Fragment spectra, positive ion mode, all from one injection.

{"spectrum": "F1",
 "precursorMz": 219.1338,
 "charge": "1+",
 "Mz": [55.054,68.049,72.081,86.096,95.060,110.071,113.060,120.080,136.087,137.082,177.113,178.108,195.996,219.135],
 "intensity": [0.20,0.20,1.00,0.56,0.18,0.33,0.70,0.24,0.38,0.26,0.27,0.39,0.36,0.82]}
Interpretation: Best ion formula, uncertain: C10H15N6+. The call may need more than this one scan. It comes off at 4.9 min.
Peak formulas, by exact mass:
  55.054 C4H7+
  68.049 C4H6N+
  72.081 C4H10N+
  86.096 C5H12N+
  95.060 C5H7N2+
  110.071 C5H8N3+
  136.087 C7H10N3+ loss of C3H5N3
  137.082 C6H9N4+ loss of C4H6N2
  178.108 C8H12N5+ loss of C2H3N
  219.135 C10H15N6+ (precursor)

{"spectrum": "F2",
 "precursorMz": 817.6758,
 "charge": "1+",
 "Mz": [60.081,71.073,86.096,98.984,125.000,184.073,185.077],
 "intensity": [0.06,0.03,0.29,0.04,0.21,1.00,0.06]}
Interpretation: Small ions: 86.096 C5H12N+, 60.081 C3H10N+. It comes off at 5.1 min.

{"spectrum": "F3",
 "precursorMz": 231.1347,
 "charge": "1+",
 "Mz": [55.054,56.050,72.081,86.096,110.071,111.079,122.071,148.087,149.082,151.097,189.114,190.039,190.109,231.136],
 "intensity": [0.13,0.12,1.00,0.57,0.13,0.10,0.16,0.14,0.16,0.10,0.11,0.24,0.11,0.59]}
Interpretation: Best ion formula, uncertain: C11H15N6+. This ion alone may not settle the call. It comes off at 5.1 min.
Peak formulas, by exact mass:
  55.054 C4H7+
  56.050 C3H6N+
  72.081 C4H10N+
  86.096 C5H12N+
  110.071 C5H8N3+
  122.071 C6H8N3+
  148.087 C8H10N3+ loss of C3H5N3
  149.082 C7H9N4+ loss of C4H6N2
  151.097 C7H11N4+ loss of C4H4N2
  189.114 C10H13N4+ loss of CH2N2
  190.109 C9H12N5+ loss of C2H3N
  231.136 C11H15N6+ (precursor)

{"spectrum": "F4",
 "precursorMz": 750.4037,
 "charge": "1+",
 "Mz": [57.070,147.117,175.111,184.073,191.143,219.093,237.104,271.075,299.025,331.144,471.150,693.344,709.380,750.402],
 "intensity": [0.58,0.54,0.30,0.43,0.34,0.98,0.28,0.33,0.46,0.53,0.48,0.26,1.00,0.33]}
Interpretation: Small ions: 147.117 C11H15+, 57.070 C4H9+. It comes off at 5.2 min.

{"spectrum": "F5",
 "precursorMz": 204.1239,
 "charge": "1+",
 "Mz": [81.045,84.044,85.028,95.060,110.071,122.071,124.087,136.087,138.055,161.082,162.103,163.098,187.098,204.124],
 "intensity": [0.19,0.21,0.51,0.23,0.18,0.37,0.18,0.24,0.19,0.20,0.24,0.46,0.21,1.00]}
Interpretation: Best ion formula, uncertain: C10H14N5+. It comes off at 5.3 min.
Peak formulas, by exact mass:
  81.045 C4H5N2+
  95.060 C5H7N2+
  110.071 C5H8N3+ loss of C5H6N2
  122.071 C6H8N3+ loss of C4H6N2
  124.087 C6H10N3+ loss of C4H4N2
  136.087 C7H10N3+ loss of C3H4N2
  161.082 C8H9N4+ loss of C2H5N
  162.103 C9H12N3+ loss of CH2N2
  163.098 C8H11N4+ loss of C2H3N
  187.098 C10H11N4+ loss of NH3
  204.124 C10H14N5+ (precursor)

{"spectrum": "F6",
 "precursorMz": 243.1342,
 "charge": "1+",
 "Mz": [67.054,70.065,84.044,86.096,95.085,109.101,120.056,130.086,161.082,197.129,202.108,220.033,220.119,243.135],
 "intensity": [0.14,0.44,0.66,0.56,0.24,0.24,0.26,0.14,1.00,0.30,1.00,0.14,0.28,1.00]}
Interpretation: Best ion formula, uncertain: C12H15N6+. This ion alone may not settle the call. It comes off at 5.3 min.
Peak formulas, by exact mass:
  67.054 C5H7+
  70.065 C4H8N+
  95.085 C7H11+
  109.101 C8H13+
  120.056 C6H6N3+
  161.082 C8H9N4+ loss of C4H6N2
  202.108 C10H12N5+ loss of C2H3N
  243.135 C12H15N6+ (precursor)

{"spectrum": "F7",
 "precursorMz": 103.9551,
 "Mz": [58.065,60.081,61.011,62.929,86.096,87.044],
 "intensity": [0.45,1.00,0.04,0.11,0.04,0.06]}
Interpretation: No confident match or formula. It comes off at 5.4 min.

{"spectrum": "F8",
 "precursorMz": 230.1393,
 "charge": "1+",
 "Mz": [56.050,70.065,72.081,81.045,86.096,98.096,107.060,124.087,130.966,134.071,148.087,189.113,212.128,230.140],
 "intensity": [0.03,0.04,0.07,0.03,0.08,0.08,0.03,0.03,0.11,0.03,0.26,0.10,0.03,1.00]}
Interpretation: Ion formula C12H16N5+; adduct and structure open. A better scan would help confirm this. It comes off at 5.4 min.
Peak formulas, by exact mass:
  56.050 C3H6N+
  70.065 C4H8N+
  72.081 C4H10N+
  81.045 C4H5N2+
  86.096 C5H12N+
  98.096 C6H12N+
  107.060 C6H7N2+
  124.087 C6H10N3+
  134.071 C7H8N3+ loss of C5H8N2
  148.087 C8H10N3+ loss of C4H6N2
  189.113 C10H13N4+ loss of C2H3N
  230.140 C12H16N5+ (precursor)

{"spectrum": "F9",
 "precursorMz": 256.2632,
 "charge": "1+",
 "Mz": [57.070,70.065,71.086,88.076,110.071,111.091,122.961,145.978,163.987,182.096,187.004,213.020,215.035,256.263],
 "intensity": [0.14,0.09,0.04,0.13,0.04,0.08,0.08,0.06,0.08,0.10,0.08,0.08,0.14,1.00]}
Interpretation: Likely formula C16H33NO ([M+H]+, ion C16H34NO+). It comes off at 5.4 min.

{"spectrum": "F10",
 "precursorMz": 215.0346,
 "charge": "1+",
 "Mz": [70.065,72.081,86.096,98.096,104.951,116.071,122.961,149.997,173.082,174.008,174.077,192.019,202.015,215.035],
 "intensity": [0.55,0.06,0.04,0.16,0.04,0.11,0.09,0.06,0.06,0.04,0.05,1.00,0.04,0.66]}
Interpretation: Reads as iron adduct ion (FeC6H13N3O2+). It comes off at 5.4 min.

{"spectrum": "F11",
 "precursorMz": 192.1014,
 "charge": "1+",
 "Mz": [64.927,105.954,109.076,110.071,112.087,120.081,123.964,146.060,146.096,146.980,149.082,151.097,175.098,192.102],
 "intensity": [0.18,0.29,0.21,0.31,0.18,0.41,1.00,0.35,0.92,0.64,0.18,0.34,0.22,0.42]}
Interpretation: Best ion formula, uncertain: C11H14NO2+. It comes off at 5.5 min.

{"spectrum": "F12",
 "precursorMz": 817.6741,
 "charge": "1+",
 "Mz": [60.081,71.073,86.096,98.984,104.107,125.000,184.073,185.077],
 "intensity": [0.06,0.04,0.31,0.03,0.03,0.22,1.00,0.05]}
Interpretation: Small ions: 86.096 C5H12N+, 60.081 C3H10N+. It comes off at 5.5 min.

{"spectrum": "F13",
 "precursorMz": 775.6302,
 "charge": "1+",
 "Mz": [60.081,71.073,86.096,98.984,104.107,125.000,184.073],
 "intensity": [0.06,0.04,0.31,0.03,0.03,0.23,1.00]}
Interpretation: Likely the lipid SM 38:1;O3 (C43H88N2O7P, [M]+). It comes off at 5.6 min.
Peak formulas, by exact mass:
  60.081 C3H10N+
  86.096 C5H12N+
  125.000 C2H6O4P+
  184.073 C5H15NO4P+

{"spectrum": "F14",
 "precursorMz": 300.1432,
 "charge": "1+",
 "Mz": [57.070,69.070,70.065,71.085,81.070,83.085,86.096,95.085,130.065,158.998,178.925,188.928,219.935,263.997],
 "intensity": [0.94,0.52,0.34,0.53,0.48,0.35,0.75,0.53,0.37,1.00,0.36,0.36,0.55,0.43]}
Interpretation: Small ions: 130.065 C9H8N+, 95.085 C7H11+, 86.096 C5H12N+, 83.085 C6H11+, 81.070 C6H9+, 71.085 C5H11+, 70.065 C4H8N+, 69.070 C5H9+, 57.070 C4H9+. Often a marker: 130.065 (indole methylene), 70.065 (proline immonium); isomers are possible. It comes off at 5.7 min.

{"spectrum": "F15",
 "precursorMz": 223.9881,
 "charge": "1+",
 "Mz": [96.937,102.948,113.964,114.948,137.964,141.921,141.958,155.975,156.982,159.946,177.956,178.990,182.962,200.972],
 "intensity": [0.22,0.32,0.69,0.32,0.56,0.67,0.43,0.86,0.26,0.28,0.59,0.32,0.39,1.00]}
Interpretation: Likely inorganic or metal-containing ion. It comes off at 5.9 min.

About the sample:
Source: Mus musculus
MS platform: Q Exactive
Study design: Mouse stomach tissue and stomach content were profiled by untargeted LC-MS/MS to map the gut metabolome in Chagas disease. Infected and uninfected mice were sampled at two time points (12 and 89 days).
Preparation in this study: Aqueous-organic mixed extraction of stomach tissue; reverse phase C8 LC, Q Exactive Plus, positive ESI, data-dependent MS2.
This injection: time: 89 days; material: stomach tissue; health: Chagas disease (infected); method: C8 reverse phase, positive ESI, Q Exactive Plus, ddMS2; stomach position: left
Project: Mice GIMap Stomach Positive
MassIVE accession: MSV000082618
